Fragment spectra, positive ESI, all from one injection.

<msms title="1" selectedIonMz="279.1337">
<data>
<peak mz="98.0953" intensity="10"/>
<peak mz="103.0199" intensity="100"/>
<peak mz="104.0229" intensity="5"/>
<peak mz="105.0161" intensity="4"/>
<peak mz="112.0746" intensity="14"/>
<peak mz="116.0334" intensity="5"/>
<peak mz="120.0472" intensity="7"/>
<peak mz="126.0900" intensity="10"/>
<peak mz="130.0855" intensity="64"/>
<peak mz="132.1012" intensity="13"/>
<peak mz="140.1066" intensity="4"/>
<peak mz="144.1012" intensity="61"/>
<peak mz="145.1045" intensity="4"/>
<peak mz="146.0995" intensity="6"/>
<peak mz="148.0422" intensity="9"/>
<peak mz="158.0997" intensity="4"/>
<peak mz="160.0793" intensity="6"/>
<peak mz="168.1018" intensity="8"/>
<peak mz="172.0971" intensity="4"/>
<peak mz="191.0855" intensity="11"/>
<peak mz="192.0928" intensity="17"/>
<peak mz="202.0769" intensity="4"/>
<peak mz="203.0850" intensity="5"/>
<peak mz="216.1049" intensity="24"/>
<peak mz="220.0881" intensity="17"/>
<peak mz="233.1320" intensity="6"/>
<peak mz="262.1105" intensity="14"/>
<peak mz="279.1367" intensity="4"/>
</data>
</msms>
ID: Formula candidates: C11H23N2O4S+, score 0.63. If right, neutral C11H22N2O4S, [M+H]+. Assuming C11H23N2O4S+: fragment formulas: 262.1105 C11H20NO4S+, 233.1320 C10H21N2O2S+, 216.1049 C10H18NO2S+, 203.0850 C8H15N2O2S+, 191.0855 C7H15N2O2S+, 172.0971 C8H14NO3+, 168.1018 C9H14NO2+, 160.0793 C7H14NOS+, 158.0997 C8H16NS+, 148.0422 C5H10NO2S+, 146.0995 C7H16NS+, 144.1012 C7H14NO2+, 140.1066 C8H14NO+, 132.1012 C6H14NO2+, 130.0855 C6H12NO2+, 126.0900 C7H12NO+, 120.0472 C4H10NOS+, 116.0334 C4H6NO3+, 112.0746 C6H10NO+, 105.0161 C3H5O4+, 103.0199 C4H7OS+, 98.0953 C6H12N+. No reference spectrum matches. Retention 215 s.

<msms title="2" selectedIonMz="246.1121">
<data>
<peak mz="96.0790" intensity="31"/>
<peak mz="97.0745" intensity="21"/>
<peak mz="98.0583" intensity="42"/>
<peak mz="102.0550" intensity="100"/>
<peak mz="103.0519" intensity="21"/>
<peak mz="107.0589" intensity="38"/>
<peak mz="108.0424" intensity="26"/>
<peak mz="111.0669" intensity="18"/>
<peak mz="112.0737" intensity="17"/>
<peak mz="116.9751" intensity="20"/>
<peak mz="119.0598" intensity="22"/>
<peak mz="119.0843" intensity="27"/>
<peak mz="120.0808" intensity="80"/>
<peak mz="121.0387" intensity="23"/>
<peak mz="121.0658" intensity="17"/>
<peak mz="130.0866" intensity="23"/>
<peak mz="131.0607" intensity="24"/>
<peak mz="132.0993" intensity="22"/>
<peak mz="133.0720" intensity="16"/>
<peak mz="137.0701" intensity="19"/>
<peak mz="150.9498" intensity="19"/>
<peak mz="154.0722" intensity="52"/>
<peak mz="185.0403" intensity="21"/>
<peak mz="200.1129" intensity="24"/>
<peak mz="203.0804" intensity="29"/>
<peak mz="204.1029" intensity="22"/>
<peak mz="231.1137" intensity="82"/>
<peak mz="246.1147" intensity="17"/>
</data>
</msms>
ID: Best ion formula, uncertain: C14H16NO3+. A better scan would help confirm this. Retention 216 s.

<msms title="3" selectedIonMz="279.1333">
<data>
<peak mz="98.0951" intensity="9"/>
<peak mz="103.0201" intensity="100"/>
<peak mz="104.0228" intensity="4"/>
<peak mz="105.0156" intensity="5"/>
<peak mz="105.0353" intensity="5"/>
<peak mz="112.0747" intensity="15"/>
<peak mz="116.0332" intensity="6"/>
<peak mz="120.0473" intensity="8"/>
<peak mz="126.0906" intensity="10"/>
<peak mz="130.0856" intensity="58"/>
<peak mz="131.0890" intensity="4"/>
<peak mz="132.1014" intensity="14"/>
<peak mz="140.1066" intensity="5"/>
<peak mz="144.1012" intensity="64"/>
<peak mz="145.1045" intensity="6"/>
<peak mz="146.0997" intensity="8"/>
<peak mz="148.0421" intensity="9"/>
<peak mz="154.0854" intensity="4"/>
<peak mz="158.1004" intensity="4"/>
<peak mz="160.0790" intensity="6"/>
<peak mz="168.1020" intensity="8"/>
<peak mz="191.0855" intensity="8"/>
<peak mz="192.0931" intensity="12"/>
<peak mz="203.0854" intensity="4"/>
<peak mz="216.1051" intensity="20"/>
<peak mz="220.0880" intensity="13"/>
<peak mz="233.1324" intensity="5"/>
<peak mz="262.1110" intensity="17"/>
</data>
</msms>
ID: By mass alone: 116.0332 C4H6NO3+, 98.0951 C6H12N+. Formula candidates: C11H23N2O4S+, score 0.09. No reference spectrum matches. Retention 217 s.

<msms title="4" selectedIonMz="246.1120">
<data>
<peak mz="96.0435" intensity="42" assignment="C5H6NO+"/>
<peak mz="96.0789" intensity="16" assignment="C6H10N+"/>
<peak mz="98.0969" intensity="17" assignment="C6H12N+"/>
<peak mz="102.0537" intensity="100" assignment="C4H8NO2+"/>
<peak mz="103.0535" intensity="24" assignment="C8H7+"/>
<peak mz="105.0692" intensity="18" assignment="C8H9+"/>
<peak mz="106.0725" intensity="17"/>
<peak mz="112.0749" intensity="20" assignment="C6H10NO+"/>
<peak mz="114.0371" intensity="12"/>
<peak mz="120.0633" intensity="13" assignment="C4H10NO3+"/>
<peak mz="120.0808" intensity="28" assignment="C8H10N+"/>
<peak mz="122.0588" intensity="12" assignment="C7H8NO+"/>
<peak mz="124.0854" intensity="19"/>
<peak mz="125.0690" intensity="16"/>
<peak mz="126.0542" intensity="12" assignment="C6H8NO2+"/>
<peak mz="126.0901" intensity="37" assignment="C7H12NO+"/>
<peak mz="130.0845" intensity="12" assignment="C6H12NO2+"/>
<peak mz="131.0585" intensity="28"/>
<peak mz="140.0474" intensity="15" assignment="C10H6N+"/>
<peak mz="144.0450" intensity="11" assignment="C9H6NO+"/>
<peak mz="154.0733" intensity="26"/>
<peak mz="158.0999" intensity="24"/>
<peak mz="161.1082" intensity="17"/>
<peak mz="166.0859" intensity="12" assignment="C9H12NO2+"/>
<peak mz="166.1009" intensity="11"/>
<peak mz="203.0813" intensity="12"/>
<peak mz="231.1123" intensity="22"/>
<peak mz="231.1297" intensity="15"/>
</data>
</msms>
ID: Best ion formula, uncertain: C14H16NO3+. A better scan would help confirm this. Confidence 0.73. Retention 218 s.

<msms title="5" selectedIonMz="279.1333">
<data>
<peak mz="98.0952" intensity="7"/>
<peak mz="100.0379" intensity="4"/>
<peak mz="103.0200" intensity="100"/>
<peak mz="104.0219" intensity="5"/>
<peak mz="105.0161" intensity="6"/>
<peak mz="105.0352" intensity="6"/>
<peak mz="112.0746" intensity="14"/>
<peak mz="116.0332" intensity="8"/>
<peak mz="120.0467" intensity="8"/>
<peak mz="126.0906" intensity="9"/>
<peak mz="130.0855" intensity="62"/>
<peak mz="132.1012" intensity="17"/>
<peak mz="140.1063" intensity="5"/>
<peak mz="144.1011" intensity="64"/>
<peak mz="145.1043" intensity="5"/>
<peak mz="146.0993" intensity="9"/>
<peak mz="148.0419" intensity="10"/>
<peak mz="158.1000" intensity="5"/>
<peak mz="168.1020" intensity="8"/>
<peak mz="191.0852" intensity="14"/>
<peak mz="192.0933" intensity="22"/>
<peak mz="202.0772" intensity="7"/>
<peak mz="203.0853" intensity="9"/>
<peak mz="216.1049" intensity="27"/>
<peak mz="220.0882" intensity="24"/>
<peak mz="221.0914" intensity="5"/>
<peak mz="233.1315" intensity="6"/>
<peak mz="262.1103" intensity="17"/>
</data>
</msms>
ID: By mass alone: 116.0332 C4H6NO3+, 105.0161 C3H5O4+, 98.0952 C6H12N+. Formula candidates: C11H23N2O4S+, score 0.44. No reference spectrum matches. Retention 224 s.

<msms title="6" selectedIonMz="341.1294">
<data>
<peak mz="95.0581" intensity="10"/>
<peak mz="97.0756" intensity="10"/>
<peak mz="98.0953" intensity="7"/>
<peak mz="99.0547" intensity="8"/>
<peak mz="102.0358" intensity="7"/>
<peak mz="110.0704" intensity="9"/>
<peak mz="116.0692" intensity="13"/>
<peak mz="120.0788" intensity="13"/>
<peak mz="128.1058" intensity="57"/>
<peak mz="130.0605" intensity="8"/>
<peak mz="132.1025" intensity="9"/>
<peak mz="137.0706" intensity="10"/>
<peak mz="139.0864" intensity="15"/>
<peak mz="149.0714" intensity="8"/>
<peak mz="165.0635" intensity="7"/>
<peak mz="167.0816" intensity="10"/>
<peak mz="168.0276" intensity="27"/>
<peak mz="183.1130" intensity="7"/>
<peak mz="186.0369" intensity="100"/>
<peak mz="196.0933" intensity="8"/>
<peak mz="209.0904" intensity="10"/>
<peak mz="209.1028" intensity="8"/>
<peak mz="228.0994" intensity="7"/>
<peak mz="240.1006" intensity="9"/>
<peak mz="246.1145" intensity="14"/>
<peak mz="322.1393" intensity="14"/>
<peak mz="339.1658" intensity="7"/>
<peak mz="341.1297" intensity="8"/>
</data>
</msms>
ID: By mass alone: 116.0692 C5H10NO2+, 98.0953 C6H12N+. No formula scored well. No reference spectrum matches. Retention 231 s.

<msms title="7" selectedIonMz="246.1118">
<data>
<peak mz="96.0798" intensity="5" assignment="C6H10N+"/>
<peak mz="97.0387" intensity="11"/>
<peak mz="102.0539" intensity="100" assignment="C4H8NO2+"/>
<peak mz="103.0528" intensity="11" assignment="C8H7+"/>
<peak mz="105.0678" intensity="11" assignment="C8H9+"/>
<peak mz="108.0791" intensity="6" assignment="C7H10N+"/>
<peak mz="119.0844" intensity="5" assignment="C9H11+"/>
<peak mz="120.0657" intensity="12" assignment="C4H10NO3+"/>
<peak mz="120.0806" intensity="21" assignment="C8H10N+"/>
<peak mz="123.0270" intensity="7"/>
<peak mz="125.0693" intensity="7"/>
<peak mz="128.1063" intensity="22"/>
<peak mz="130.0075" intensity="14"/>
<peak mz="130.0874" intensity="14"/>
<peak mz="132.0810" intensity="6" assignment="C9H10N+"/>
<peak mz="132.1006" intensity="21"/>
<peak mz="133.0734" intensity="6"/>
<peak mz="138.0913" intensity="9" assignment="C8H12NO+"/>
<peak mz="147.1118" intensity="6"/>
<peak mz="148.0199" intensity="6"/>
<peak mz="154.0708" intensity="8"/>
<peak mz="159.0567" intensity="9"/>
<peak mz="184.0406" intensity="6"/>
<peak mz="185.1061" intensity="22"/>
<peak mz="187.0889" intensity="7"/>
<peak mz="215.0782" intensity="5"/>
<peak mz="227.0838" intensity="18"/>
<peak mz="228.0806" intensity="6"/>
</data>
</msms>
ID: Best ion formula, uncertain: C14H16NO3+. A better scan would help confirm this. Confidence 0.64. Retention 232 s.

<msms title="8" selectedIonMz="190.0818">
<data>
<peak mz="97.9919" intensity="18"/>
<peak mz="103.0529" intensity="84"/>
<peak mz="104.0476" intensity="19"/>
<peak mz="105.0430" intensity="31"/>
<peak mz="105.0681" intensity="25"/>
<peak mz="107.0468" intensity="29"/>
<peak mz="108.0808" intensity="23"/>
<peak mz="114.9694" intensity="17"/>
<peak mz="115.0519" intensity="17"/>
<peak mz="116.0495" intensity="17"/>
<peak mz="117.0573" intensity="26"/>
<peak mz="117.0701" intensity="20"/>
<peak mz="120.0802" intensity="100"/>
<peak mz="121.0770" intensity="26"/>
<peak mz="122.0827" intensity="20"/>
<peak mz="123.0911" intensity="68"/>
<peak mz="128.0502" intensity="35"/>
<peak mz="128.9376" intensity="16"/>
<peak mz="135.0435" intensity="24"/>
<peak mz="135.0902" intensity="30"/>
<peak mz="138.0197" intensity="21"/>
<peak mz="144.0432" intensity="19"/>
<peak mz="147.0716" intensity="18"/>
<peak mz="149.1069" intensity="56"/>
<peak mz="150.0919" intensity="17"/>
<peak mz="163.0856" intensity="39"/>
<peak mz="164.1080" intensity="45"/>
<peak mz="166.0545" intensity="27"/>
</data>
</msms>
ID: Losses from the precursor: C2H5NO2 to 115.0519. By mass alone: 108.0808 C7H10N+. No formula scored well. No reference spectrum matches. Retention 244 s.

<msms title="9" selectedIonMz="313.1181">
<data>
<peak mz="103.0202" intensity="30" assignment="C4H7OS+"/>
<peak mz="103.0527" intensity="11" assignment="C8H7+"/>
<peak mz="119.0848" intensity="12" assignment="C9H11+"/>
<peak mz="120.0469" intensity="3"/>
<peak mz="120.0797" intensity="100" assignment="C8H10N+"/>
<peak mz="121.0832" intensity="9"/>
<peak mz="128.0486" intensity="15" assignment="C9H6N+"/>
<peak mz="130.0660" intensity="3"/>
<peak mz="132.0804" intensity="11" assignment="C9H10N+"/>
<peak mz="136.1115" intensity="6" assignment="C9H14N+"/>
<peak mz="142.0644" intensity="3"/>
<peak mz="144.0800" intensity="2"/>
<peak mz="146.0592" intensity="50" assignment="C9H8NO+"/>
<peak mz="146.0939" intensity="3"/>
<peak mz="147.0638" intensity="4"/>
<peak mz="160.0758" intensity="3"/>
<peak mz="164.0705" intensity="7" assignment="C9H10NO2+"/>
<peak mz="166.0869" intensity="8"/>
<peak mz="178.0858" intensity="20" assignment="C10H12NO2+"/>
<peak mz="179.0872" intensity="2"/>
<peak mz="180.0833" intensity="4" assignment="C10H14NS+"/>
<peak mz="184.0747" intensity="2"/>
<peak mz="192.0659" intensity="6"/>
<peak mz="206.0819" intensity="4"/>
<peak mz="220.1687" intensity="4"/>
<peak mz="228.0144" intensity="2"/>
<peak mz="250.0884" intensity="3"/>
<peak mz="296.0950" intensity="4" assignment="C14H18NO4S+"/>
</data>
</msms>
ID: Likely formula C14H20N2O4S ([M+H]+, ion C14H21N2O4S+). Confidence 0.77. Retention 246 s.
Chance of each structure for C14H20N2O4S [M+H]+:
- CSCC(N)C(O)C(=O)NC(Cc1ccccc1)C(=O)O (in silico) 0.10
- other 0.90

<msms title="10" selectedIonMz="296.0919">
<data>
<peak mz="95.0598" intensity="32"/>
<peak mz="103.0542" intensity="30" assignment="C8H7+"/>
<peak mz="104.0510" intensity="24" assignment="C4H10NS+"/>
<peak mz="105.0680" intensity="30" assignment="C8H9+"/>
<peak mz="107.0475" intensity="31" assignment="C7H7O+"/>
<peak mz="112.0381" intensity="26" assignment="C5H6NO2+"/>
<peak mz="117.0557" intensity="23" assignment="C5H9O3+"/>
<peak mz="120.0802" intensity="100" assignment="C8H10N+"/>
<peak mz="121.0736" intensity="30"/>
<peak mz="123.0789" intensity="28" assignment="C8H11O+"/>
<peak mz="130.0664" intensity="37" assignment="C6H12NS+"/>
<peak mz="132.0796" intensity="44" assignment="C9H10N+"/>
<peak mz="134.0990" intensity="29"/>
<peak mz="137.0694" intensity="39"/>
<peak mz="139.0842" intensity="39"/>
<peak mz="146.0594" intensity="95" assignment="C9H8NO+"/>
<peak mz="147.0602" intensity="24"/>
<peak mz="149.0606" intensity="27"/>
<peak mz="164.0701" intensity="60" assignment="C9H10NO2+"/>
<peak mz="165.1031" intensity="63"/>
<peak mz="172.0416" intensity="24" assignment="C7H10NO2S+"/>
<peak mz="179.0922" intensity="33"/>
<peak mz="182.0844" intensity="26"/>
<peak mz="191.0831" intensity="34"/>
<peak mz="192.0934" intensity="56"/>
<peak mz="193.0977" intensity="30"/>
<peak mz="220.0886" intensity="62"/>
<peak mz="226.0932" intensity="29"/>
</data>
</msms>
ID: Best ion formula, uncertain: C14H18NO4S+. Another ion of the same compound would help confirm this. Confidence 0.74. Retention 247 s.

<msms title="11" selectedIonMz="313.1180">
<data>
<peak mz="103.0200" intensity="27" assignment="C4H7OS+"/>
<peak mz="103.0530" intensity="8" assignment="C8H7+"/>
<peak mz="105.0352" intensity="2"/>
<peak mz="120.0467" intensity="2"/>
<peak mz="120.0798" intensity="100" assignment="C8H10N+"/>
<peak mz="121.0832" intensity="7"/>
<peak mz="128.0488" intensity="11" assignment="C9H6N+"/>
<peak mz="130.0645" intensity="2"/>
<peak mz="131.0484" intensity="2"/>
<peak mz="132.0798" intensity="12" assignment="C9H10N+"/>
<peak mz="142.0640" intensity="2"/>
<peak mz="146.0594" intensity="48" assignment="C9H8NO+"/>
<peak mz="147.0627" intensity="6"/>
<peak mz="156.0804" intensity="3"/>
<peak mz="160.0759" intensity="4"/>
<peak mz="164.0706" intensity="7" assignment="C9H10NO2+"/>
<peak mz="166.0870" intensity="8"/>
<peak mz="178.0860" intensity="20" assignment="C10H12NO2+"/>
<peak mz="179.0884" intensity="2"/>
<peak mz="180.0842" intensity="5" assignment="C10H14NS+"/>
<peak mz="192.0658" intensity="8"/>
<peak mz="206.0809" intensity="5"/>
<peak mz="250.0900" intensity="5" assignment="C13H16NO2S+"/>
<peak mz="296.0952" intensity="6" assignment="C14H18NO4S+"/>
<peak mz="313.1216" intensity="2" assignment="precursor"/>
</data>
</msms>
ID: Likely formula C14H20N2O4S ([M+H]+, ion C14H21N2O4S+). Confidence 0.78. Retention 248 s.
Chance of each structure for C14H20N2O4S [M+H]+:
- CSCC(N)C(O)C(=O)NC(Cc1ccccc1)C(=O)O (in silico) 0.10
- other 0.90

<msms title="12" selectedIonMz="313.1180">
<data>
<peak mz="103.0201" intensity="25" assignment="C4H7OS+"/>
<peak mz="103.0531" intensity="8" assignment="C8H7+"/>
<peak mz="120.0467" intensity="2"/>
<peak mz="120.0798" intensity="100" assignment="C8H10N+"/>
<peak mz="121.0830" intensity="9"/>
<peak mz="128.0489" intensity="14" assignment="C9H6N+"/>
<peak mz="130.0642" intensity="2"/>
<peak mz="131.0486" intensity="2"/>
<peak mz="132.0802" intensity="11" assignment="C9H10N+"/>
<peak mz="146.0594" intensity="45" assignment="C9H8NO+"/>
<peak mz="147.0631" intensity="5"/>
<peak mz="160.0759" intensity="4" assignment="C10H10NO+"/>
<peak mz="164.0706" intensity="8" assignment="C9H10NO2+"/>
<peak mz="166.0865" intensity="9" assignment="C9H12NO2+"/>
<peak mz="178.0861" intensity="18" assignment="C10H12NO2+"/>
<peak mz="180.0843" intensity="4"/>
<peak mz="192.0654" intensity="7" assignment="C10H10NO3+"/>
<peak mz="206.0816" intensity="4"/>
<peak mz="250.0899" intensity="5" assignment="C13H16NO2S+"/>
<peak mz="296.0951" intensity="5" assignment="C14H18NO4S+"/>
</data>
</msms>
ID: Likely formula C14H20N2O4S ([M+H]+, ion C14H21N2O4S+). Confidence 0.78. Retention 252 s.
Chance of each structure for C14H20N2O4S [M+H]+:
- CSCC(N)C(O)C(=O)NC(Cc1ccccc1)C(=O)O (in silico) 0.10
- other 0.90

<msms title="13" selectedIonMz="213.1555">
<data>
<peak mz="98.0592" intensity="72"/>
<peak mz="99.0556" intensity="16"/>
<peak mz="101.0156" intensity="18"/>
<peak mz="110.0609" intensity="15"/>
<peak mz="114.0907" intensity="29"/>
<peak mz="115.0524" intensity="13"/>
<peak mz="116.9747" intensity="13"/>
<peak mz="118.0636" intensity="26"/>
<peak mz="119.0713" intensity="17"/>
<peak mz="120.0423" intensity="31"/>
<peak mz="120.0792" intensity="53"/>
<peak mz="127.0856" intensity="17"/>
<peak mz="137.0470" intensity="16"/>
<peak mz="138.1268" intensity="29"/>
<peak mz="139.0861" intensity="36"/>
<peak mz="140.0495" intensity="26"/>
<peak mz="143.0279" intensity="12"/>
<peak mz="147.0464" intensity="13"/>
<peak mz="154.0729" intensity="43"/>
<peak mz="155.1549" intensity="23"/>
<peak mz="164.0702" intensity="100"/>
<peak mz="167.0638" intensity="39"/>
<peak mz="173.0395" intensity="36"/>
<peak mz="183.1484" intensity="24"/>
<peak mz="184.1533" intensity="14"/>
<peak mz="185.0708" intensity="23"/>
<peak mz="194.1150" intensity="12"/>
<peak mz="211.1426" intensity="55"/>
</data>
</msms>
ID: No formula scored well. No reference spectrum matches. Retention 260 s.

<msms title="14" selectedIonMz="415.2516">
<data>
<peak mz="104.0519" intensity="6"/>
<peak mz="105.0677" intensity="7" assignment="C8H9+"/>
<peak mz="116.0718" intensity="7"/>
<peak mz="123.0532" intensity="6"/>
<peak mz="128.1065" intensity="11"/>
<peak mz="129.1019" intensity="5"/>
<peak mz="130.0874" intensity="7"/>
<peak mz="132.0655" intensity="10"/>
<peak mz="133.0850" intensity="100" assignment="C6H13O3+"/>
<peak mz="134.0261" intensity="17"/>
<peak mz="137.0699" intensity="7"/>
<peak mz="140.0698" intensity="9"/>
<peak mz="149.0223" intensity="15" assignment="C8H5O3+"/>
<peak mz="149.0752" intensity="5"/>
<peak mz="151.0856" intensity="8"/>
<peak mz="166.0872" intensity="6"/>
<peak mz="177.1117" intensity="16" assignment="C8H17O4+"/>
<peak mz="179.0813" intensity="15"/>
<peak mz="195.0114" intensity="14" assignment="C5H7O8+"/>
<peak mz="197.0908" intensity="37"/>
<peak mz="198.0949" intensity="6"/>
<peak mz="222.0782" intensity="6"/>
<peak mz="235.0090" intensity="13"/>
<peak mz="239.0995" intensity="12"/>
<peak mz="249.0904" intensity="5"/>
<peak mz="268.1283" intensity="11"/>
<peak mz="312.1174" intensity="6"/>
<peak mz="413.1625" intensity="5"/>
</data>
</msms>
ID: Best ion formula, uncertain: C18H39O10+. Another ion of the same compound would help confirm this. Confidence 0.61. Retention 264 s.

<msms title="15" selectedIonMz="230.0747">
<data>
<peak mz="97.9906" intensity="40"/>
<peak mz="100.0749" intensity="41" assignment="C5H10NO+"/>
<peak mz="103.0526" intensity="64"/>
<peak mz="105.0689" intensity="28" assignment="C8H9+"/>
<peak mz="107.0471" intensity="37"/>
<peak mz="112.0779" intensity="29"/>
<peak mz="115.0537" intensity="87" assignment="C9H7+"/>
<peak mz="120.0801" intensity="42" assignment="C8H10N+"/>
<peak mz="122.0589" intensity="82" assignment="C7H8NO+"/>
<peak mz="123.0426" intensity="33"/>
<peak mz="131.0486" intensity="39" assignment="C9H7O+"/>
<peak mz="132.1020" intensity="30"/>
<peak mz="133.0645" intensity="45" assignment="C9H9O+"/>
<peak mz="139.0863" intensity="43"/>
<peak mz="145.0639" intensity="31" assignment="C10H9O+"/>
<peak mz="145.1003" intensity="37"/>
<peak mz="147.0424" intensity="26"/>
<peak mz="149.0591" intensity="34" assignment="C9H9O2+"/>
<peak mz="158.0787" intensity="71"/>
<peak mz="159.0445" intensity="43" assignment="C10H7O2+"/>
<peak mz="160.0508" intensity="27"/>
<peak mz="165.0693" intensity="32"/>
<peak mz="172.1070" intensity="33"/>
<peak mz="173.0968" intensity="34"/>
<peak mz="183.0804" intensity="35"/>
<peak mz="200.1035" intensity="49"/>
<peak mz="201.0906" intensity="100"/>
<peak mz="218.1179" intensity="39"/>
</data>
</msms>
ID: Best ion formula, uncertain: C11H13NNaO3+. Another ion of the same compound would help confirm this. Confidence 0.68. Retention 272 s.

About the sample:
Species: Photorhabdus or Xenorhabdus
Instrument: impact
Preparation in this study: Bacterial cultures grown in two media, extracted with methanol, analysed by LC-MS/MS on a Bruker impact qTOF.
Method: Bruker impact qTOF LC-MS/MS
Material: bacterial culture extract
Extract: methanol
Dataset: PhotoXeno Thai screen
